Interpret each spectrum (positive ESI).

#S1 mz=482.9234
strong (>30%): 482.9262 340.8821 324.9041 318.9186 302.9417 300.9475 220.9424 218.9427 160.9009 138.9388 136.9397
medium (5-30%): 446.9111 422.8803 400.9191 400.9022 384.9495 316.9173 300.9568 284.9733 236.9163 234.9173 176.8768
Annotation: Likely inorganic or metal-containing ion. Confidence 0.80. Eluted at 0.5 min.

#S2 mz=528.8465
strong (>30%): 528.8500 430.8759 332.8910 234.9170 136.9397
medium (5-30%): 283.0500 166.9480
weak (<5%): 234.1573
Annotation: Likely inorganic or metal-containing ion. Confidence 0.80. Eluted at 0.5 min.

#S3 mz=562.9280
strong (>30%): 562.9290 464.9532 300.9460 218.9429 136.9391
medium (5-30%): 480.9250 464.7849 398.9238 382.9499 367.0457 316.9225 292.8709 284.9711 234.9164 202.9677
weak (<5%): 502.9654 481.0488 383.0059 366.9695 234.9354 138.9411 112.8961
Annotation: Likely inorganic or metal-containing ion. Confidence 0.80. Eluted at 0.5 min.

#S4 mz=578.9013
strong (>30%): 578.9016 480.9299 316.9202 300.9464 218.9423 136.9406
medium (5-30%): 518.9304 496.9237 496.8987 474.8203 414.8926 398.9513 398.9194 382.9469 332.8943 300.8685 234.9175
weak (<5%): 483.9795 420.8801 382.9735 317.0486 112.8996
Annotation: Likely inorganic or metal-containing ion. Confidence 0.80. Eluted at 0.5 min.

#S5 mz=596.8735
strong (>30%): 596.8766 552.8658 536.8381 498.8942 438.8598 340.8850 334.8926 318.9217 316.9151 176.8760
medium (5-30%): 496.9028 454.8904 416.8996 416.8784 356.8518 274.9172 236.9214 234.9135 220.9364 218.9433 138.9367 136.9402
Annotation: Likely inorganic or metal-containing ion. Confidence 0.80. Eluted at 0.5 min.

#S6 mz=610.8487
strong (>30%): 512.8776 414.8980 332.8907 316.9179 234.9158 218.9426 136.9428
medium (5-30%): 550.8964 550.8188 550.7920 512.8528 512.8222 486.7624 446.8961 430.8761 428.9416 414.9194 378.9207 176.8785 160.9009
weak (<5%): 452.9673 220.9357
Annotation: Likely inorganic or metal-containing ion. Confidence 0.80. Eluted at 0.5 min.

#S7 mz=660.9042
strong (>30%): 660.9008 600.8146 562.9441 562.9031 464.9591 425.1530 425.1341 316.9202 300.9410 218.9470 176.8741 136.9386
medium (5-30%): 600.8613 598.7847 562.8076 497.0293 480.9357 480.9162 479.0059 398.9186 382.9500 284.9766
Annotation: Likely inorganic or metal-containing ion. This scan alone may not settle the call. Confidence 0.77. Eluted at 0.5 min.

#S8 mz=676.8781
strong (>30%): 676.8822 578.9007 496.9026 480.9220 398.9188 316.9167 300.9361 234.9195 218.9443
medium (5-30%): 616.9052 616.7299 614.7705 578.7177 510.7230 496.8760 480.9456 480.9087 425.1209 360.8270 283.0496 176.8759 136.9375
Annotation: Likely inorganic or metal-containing ion. Confidence 0.80. Eluted at 0.5 min.

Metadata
Species: Homo sapiens
Method: positive mode QTOF
Material: fasted plasma
Clinical group: healthy control
Data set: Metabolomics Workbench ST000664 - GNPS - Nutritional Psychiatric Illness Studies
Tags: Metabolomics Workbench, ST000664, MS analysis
